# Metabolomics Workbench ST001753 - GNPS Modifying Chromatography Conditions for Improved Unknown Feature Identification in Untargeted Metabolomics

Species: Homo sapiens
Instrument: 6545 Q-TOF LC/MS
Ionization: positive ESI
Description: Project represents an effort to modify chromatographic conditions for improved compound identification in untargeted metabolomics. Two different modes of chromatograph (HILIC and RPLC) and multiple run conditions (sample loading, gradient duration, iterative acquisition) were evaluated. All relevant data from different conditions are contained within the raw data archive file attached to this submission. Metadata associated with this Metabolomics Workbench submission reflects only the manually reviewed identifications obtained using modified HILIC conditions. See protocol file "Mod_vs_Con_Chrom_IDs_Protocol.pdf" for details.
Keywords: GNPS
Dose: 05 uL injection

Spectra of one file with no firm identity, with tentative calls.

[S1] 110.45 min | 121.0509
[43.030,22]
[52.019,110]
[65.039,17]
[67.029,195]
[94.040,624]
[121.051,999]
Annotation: [M+H]+ of C5H4N4, probably Purine, c1ncc2nc[nH]c2n1.
Chance of each structure for C5H4N4 [M+H]+: Purine, c1ncc2nc[nH]c2n1, p=0.86; none of these, p=0.14
Peak formulas, by exact mass: m/z 52.019 C3H2N+ (C2H3N3 lost); m/z 67.029 C3H3N2+ (C2H2N2 lost); m/z 94.040 C4H4N3+ (HCN lost); m/z 121.051 precursor

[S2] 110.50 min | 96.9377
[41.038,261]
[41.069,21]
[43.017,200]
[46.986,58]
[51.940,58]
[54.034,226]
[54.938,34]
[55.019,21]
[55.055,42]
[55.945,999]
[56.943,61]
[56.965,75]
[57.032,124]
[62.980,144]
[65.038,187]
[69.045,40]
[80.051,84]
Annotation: Reads as inorganic or metal-containing ion. A better scan would help confirm this.

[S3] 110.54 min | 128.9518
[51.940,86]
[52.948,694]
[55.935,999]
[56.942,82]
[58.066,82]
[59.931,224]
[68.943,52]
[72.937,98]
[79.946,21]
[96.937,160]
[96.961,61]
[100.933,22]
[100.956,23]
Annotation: Reads as inorganic or metal-containing ion.

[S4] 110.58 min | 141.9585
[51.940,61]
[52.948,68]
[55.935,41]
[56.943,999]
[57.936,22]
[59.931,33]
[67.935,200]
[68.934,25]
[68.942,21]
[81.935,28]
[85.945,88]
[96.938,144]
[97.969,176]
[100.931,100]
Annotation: Reads as inorganic or metal-containing ion.

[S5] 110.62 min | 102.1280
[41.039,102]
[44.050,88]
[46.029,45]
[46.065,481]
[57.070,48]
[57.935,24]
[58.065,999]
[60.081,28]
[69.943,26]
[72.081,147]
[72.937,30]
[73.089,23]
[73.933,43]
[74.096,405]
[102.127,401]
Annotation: [M+H]+ of C6H15N, probably Triethylamine, CCN(CC)CC. Likely class: Organonitrogen compounds.
Chance of each structure for C6H15N [M+H]+: Triethylamine, CCN(CC)CC, p=0.80; none of these, p=0.20
Peak formulas, by exact mass: m/z 41.039 C3H5+ (C3H11N lost); m/z 44.050 C2H6N+ (C4H10 lost); m/z 46.065 C2H8N+ (C4H8 lost); m/z 57.070 C4H9+ (C2H7N lost); m/z 58.065 C3H8N+ (C3H8 lost); m/z 72.081 C4H10N+ (C2H6 lost); m/z 74.096 C4H12N+ (C2H4 lost); m/z 102.127 precursor

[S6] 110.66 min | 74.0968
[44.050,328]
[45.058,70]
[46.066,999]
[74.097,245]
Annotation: Ion formula C4H12N+; adduct and structure open. Possibly formed in the source.
Peak formulas, by exact mass: m/z 44.050 C2H6N+ (C2H6 lost); m/z 46.066 C2H8N+ (C2H4 lost); m/z 74.097 precursor

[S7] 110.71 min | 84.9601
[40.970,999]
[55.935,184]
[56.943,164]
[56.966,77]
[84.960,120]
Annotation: Reads as inorganic or metal-containing ion.

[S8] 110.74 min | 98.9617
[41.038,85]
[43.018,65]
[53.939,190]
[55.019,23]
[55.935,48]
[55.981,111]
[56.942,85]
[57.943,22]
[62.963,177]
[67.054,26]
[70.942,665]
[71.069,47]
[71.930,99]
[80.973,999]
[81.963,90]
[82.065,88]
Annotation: Reads as inorganic or metal-containing ion.

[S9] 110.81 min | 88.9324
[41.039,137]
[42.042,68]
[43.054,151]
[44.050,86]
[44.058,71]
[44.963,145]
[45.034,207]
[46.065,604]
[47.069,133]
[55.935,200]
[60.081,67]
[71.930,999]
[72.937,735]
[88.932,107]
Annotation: Reads as iron adduct ion (FeHO2+).

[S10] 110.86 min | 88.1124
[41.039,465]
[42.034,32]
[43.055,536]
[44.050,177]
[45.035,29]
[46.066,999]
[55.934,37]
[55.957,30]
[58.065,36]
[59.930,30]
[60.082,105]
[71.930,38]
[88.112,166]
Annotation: C5H14N+; most likely C5H13N as [M+H]+. No structure assigned.
Chance of each structure for C5H13N [M+H]+: N-ethylpropan-1-amine, CCCNCC, p=0.16; N,N-dimethylpropan-1-amine, CCCN(C)C, p=0.08; N-ethylpropan-2-amine, CCNC(C)C, p=0.04; methanidyl-methyl-propan-2-ylazanium, [CH2-][NH+](C)C(C)C, p=0.03; none of these, p=0.69
Peak formulas, by exact mass: m/z 41.039 C3H5+ (C2H9N lost); m/z 43.055 C3H7+ (C2H7N lost); m/z 44.050 C2H6N+ (C3H8 lost); m/z 46.066 C2H8N+ (C3H6 lost); m/z 60.082 C3H10N+ (C2H4 lost); m/z 88.112 precursor

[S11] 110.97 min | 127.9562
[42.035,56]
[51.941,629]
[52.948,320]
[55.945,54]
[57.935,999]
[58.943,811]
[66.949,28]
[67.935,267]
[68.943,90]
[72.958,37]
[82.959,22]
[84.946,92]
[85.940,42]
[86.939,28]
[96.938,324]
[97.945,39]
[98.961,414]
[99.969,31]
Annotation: Reads as inorganic or metal-containing ion.

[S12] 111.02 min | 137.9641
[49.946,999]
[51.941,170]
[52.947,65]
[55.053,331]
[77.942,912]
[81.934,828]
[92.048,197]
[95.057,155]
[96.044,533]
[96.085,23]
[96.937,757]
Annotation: Reads as inorganic or metal-containing ion.

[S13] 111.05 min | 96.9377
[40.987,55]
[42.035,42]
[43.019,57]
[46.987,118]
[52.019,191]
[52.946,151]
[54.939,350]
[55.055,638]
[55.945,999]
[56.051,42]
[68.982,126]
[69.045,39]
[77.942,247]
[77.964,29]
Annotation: Reads as inorganic or metal-containing ion.

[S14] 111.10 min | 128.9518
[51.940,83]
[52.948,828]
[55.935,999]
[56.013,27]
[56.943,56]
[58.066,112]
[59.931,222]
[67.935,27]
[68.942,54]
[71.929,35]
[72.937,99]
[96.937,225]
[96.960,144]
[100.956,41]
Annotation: Reads as inorganic or metal-containing ion.

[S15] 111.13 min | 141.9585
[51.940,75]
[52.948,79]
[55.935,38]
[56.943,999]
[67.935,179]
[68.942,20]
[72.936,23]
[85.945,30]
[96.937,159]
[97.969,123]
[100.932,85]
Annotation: Reads as inorganic or metal-containing ion.

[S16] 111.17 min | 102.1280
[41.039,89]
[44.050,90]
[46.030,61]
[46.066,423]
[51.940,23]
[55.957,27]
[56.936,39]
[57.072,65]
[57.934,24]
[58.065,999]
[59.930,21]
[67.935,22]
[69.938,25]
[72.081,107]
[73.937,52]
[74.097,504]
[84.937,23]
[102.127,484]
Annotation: [M+H]+ of C6H15N, probably Triethylamine, CCN(CC)CC. Likely class: Organonitrogen compounds.
Chance of each structure for C6H15N [M+H]+: Triethylamine, CCN(CC)CC, p=0.80; none of these, p=0.20
Peak formulas, by exact mass: m/z 41.039 C3H5+ (C3H11N lost); m/z 44.050 C2H6N+ (C4H10 lost); m/z 46.066 C2H8N+ (C4H8 lost); m/z 58.065 C3H8N+ (C3H8 lost); m/z 72.081 C4H10N+ (C2H6 lost); m/z 74.097 C4H12N+ (C2H4 lost); m/z 102.127 precursor

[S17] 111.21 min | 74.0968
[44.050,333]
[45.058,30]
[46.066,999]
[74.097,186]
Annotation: Ion formula C4H12N+; adduct and structure open. Possibly formed in the source.
Peak formulas, by exact mass: m/z 44.050 C2H6N+ (C2H6 lost); m/z 46.066 C2H8N+ (C2H4 lost); m/z 74.097 precursor

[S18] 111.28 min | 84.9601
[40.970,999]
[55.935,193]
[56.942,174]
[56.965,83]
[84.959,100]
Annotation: Reads as inorganic or metal-containing ion.

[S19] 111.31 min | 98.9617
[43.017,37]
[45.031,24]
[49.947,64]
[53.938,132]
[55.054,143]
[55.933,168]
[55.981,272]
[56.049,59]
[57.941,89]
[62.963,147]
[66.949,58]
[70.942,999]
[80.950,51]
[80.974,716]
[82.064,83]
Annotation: Reads as inorganic or metal-containing ion.

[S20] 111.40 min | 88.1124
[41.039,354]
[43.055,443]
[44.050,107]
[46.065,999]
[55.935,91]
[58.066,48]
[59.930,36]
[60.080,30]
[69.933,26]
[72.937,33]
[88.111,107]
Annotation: C5H14N+; most likely C5H13N as [M+H]+. No structure assigned. Likely class: Organonitrogen compounds.
Chance of each structure for C5H13N [M+H]+: N-ethylpropan-1-amine, CCCNCC, p=0.16; N,N-dimethylpropan-1-amine, CCCN(C)C, p=0.08; N-ethylpropan-2-amine, CCNC(C)C, p=0.04; methanidyl-methyl-propan-2-ylazanium, [CH2-][NH+](C)C(C)C, p=0.03; none of these, p=0.69
Peak formulas, by exact mass: m/z 41.039 C3H5+ (C2H9N lost); m/z 43.055 C3H7+ (C2H7N lost); m/z 44.050 C2H6N+ (C3H8 lost); m/z 46.065 C2H8N+ (C3H6 lost); m/z 58.066 C3H8N+ (C2H6 lost); m/z 88.111 precursor

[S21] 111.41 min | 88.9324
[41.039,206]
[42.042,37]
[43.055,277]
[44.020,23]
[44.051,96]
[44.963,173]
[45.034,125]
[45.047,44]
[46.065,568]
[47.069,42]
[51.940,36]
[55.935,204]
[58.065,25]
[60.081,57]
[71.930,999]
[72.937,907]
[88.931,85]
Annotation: Reads as iron adduct ion (FeHO2+).

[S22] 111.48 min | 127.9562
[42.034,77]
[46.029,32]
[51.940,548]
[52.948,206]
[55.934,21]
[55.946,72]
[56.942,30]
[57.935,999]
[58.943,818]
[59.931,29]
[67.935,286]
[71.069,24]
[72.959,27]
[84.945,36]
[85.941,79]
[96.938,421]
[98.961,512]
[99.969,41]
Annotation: Reads as inorganic or metal-containing ion.

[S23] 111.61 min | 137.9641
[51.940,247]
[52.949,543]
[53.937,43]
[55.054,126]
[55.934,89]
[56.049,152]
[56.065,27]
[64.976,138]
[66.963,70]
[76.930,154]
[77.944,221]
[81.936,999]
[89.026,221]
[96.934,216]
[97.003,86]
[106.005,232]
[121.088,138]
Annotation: Reads as inorganic or metal-containing ion.

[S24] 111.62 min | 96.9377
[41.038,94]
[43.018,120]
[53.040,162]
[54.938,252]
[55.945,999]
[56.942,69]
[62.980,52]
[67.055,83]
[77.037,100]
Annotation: Reads as inorganic or metal-containing ion.

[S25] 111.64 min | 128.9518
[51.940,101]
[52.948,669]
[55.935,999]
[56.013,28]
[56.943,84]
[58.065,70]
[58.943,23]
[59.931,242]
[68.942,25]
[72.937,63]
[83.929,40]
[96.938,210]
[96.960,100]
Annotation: Reads as inorganic or metal-containing ion.
